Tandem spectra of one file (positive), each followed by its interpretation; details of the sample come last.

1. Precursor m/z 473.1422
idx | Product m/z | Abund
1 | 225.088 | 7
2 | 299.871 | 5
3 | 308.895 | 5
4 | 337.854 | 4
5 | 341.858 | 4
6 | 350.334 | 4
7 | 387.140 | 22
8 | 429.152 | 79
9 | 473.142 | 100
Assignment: Tentative composition C22H26NaO10+. Elutes at 6.1 min.
Assigned peaks: 473.142 precursor | 429.152 C21H26NaO8+ | 387.140 C19H24NaO7+ | 225.088 C13H14NaO2+

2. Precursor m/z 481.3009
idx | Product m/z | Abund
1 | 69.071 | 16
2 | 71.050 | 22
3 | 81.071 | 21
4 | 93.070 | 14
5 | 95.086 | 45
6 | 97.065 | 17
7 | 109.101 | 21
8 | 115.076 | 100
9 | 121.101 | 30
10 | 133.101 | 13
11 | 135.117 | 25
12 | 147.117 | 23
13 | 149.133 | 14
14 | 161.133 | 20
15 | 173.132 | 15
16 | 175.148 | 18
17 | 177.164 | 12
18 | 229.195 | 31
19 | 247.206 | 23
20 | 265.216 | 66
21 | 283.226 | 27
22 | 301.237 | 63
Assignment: Tentative composition C23H45O10+. Another ion of the same compound would help confirm this. Elutes at 4.4 min.
Assigned peaks: 301.237 C17H33O4+ | 283.226 C17H31O3+ | 247.206 C17H27O+ | 229.195 C17H25+ | 177.164 C13H21+ | 175.148 C13H19+ | 173.132 C13H17+ | 161.133 C12H17+ | 149.133 C11H17+ | 147.117 C11H15+ | 135.117 C10H15+ | 133.101 C10H13+ | 121.101 C9H13+ | 115.076 C6H11O2+ | 109.101 C8H13+ | 97.065 C6H9O+ | 95.086 C7H11+ | 93.070 C7H9+ | 81.071 C6H9+ | 71.050 C4H7O+ | 69.071 C5H9+

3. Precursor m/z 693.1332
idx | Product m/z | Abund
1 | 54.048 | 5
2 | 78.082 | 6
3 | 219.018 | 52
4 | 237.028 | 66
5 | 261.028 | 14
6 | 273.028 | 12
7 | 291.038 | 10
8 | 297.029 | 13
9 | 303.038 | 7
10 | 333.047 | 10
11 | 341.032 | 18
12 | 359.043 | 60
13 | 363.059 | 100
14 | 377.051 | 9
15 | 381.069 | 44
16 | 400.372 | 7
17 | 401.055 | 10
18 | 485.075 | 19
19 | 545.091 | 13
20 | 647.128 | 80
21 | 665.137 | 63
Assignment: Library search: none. Formula: undetermined. Losses from the precursor: CO to 665.137, CH2O2 to 647.128. Elutes at 5.1 min.

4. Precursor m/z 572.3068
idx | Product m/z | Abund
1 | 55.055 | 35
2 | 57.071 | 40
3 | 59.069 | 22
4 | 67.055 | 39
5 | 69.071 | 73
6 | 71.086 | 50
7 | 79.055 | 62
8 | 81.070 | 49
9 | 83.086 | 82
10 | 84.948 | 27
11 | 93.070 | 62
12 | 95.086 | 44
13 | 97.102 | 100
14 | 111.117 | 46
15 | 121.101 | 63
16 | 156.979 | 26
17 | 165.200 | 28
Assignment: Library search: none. Formula candidates: C28H46NO11+, score 0.81. Under C28H46NO11+: assigned ions: 121.101 C9H13+, 111.117 C8H15+, 97.102 C7H13+, 95.086 C7H11+, 93.070 C7H9+, 83.086 C6H11+, 81.070 C6H9+, 79.055 C6H7+, 71.086 C5H11+, 69.071 C5H9+, 67.055 C5H7+, 57.071 C4H9+, 55.055 C4H7+. Elutes at 6.3 min.

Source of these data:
Organism or sample type: Leucanthemum
MS platform: Orbitrap Fusion
Material: stem
Setting: botanical garden, adult live plants
Data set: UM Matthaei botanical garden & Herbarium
Tags: Plant peptides
MassIVE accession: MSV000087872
